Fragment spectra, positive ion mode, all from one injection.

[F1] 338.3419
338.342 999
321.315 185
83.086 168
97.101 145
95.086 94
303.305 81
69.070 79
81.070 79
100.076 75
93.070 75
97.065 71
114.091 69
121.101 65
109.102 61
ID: Ion C22H44NO+, likely [M+H]+ of C22H43NO; structure open. Class: Fatty Acyls. (p = 0.96). Elutes at 17.9 min.
Assigned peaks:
  69.070 = C5H9+
  81.070 = C6H9+
  83.086 = C6H11+
  93.070 = C7H9+
  95.086 = C7H11+
  97.065 = C6H9O+
  97.101 = C7H13+
  100.076 = C5H10NO+
  109.102 = C8H13+
  114.091 = C6H12NO+
  121.101 = C9H13+
  303.305 = C22H39+ loss of H2O + NH3
  321.315 = C22H41O+ loss of NH3
  338.342 = C22H44NO+ precursor

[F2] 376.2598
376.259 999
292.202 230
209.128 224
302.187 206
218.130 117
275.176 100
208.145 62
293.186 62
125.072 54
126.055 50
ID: [M+H]+ of C21H33N3O3, probably CC(C)(C)C(=O)Nc1cc(NC(=O)C(C)(C)C)cc(NC(=O)C(C)(C)C)c1. Class: Benzene and substituted derivatives. (p = 0.70). Elutes at 9.5 min.
Assigned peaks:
  125.072 = C6H9N2O+
  126.055 = C6H8NO2+
  208.145 = C11H18N3O+ loss of C10H16O2
  209.128 = C11H17N2O2+ loss of C10H17NO
  275.176 = C16H23N2O2+ (piece *c1cc(NC(=O)C(C)(C)C)cc(NC(=O)C(C)(C)C)c1)
  292.202 = C16H26N3O2+ (piece *Nc1cc(NC(=O)C(C)(C)C)cc(NC(=O)C(C)(C)C)c1)
  293.186 = C16H25N2O3+ loss of C5H9N
  376.259 = C21H34N3O3+ precursor
Candidates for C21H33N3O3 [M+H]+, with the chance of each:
  CC(C)(C)C(=O)Nc1cc(NC(=O)C(C)(C)C)cc(NC(=O)C(C)(C)C)c1: 0.70
  something else: 0.30

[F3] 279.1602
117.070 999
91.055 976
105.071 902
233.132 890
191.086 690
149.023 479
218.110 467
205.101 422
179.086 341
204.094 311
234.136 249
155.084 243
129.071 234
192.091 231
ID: Tentative composition C16H23O4+. The call may need more than this one scan. (p = 0.65). Elutes at 7.8 min.
Assigned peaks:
  91.055 = C7H7+ loss of C9H16O4
  105.071 = C8H9+ loss of C8H14O4
  117.070 = C9H9+ loss of C7H14O4
  129.071 = C10H9+ loss of C6H14O4
  149.023 = C8H5O3+ loss of C8H18O
  179.086 = C14H11+ loss of C2H12O4
  191.086 = C15H11+ loss of CH12O4
Candidates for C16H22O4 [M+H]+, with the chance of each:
  Dibutyl phthalate, CCCCOC(=O)c1ccccc1C(=O)OCCCC: 0.19
  Diisobutyl phthalate, CC(C)COC(=O)c1ccccc1C(=O)OCC(C)C: 0.04
  Octyl hydrogen phthalate, CCCCCCCCOC(=O)c1ccccc1C(=O)O: 0.03
  MEHP, CCCCC(CC)COC(=O)c1ccccc1C(=O)O: 0.03
  something else: 0.71

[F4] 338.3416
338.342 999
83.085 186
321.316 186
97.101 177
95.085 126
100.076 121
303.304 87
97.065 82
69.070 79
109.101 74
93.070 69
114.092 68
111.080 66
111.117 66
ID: Ion C22H44NO+, likely [M+H]+ of C22H43NO; structure open. Class: Fatty Acyls. (p = 0.96). Elutes at 19.4 min.
Assigned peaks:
  69.070 = C5H9+
  83.085 = C6H11+
  93.070 = C7H9+
  95.085 = C7H11+
  97.065 = C6H9O+
  97.101 = C7H13+
  100.076 = C5H10NO+
  109.101 = C8H13+
  111.080 = C7H11O+
  111.117 = C8H15+
  114.092 = C6H12NO+
  303.304 = C22H39+ loss of H2O + NH3
  321.316 = C22H41O+ loss of NH3
  338.342 = C22H44NO+ precursor

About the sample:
Acquired on: impact II
Method: positive mode, impact II
Run type: standard
Study: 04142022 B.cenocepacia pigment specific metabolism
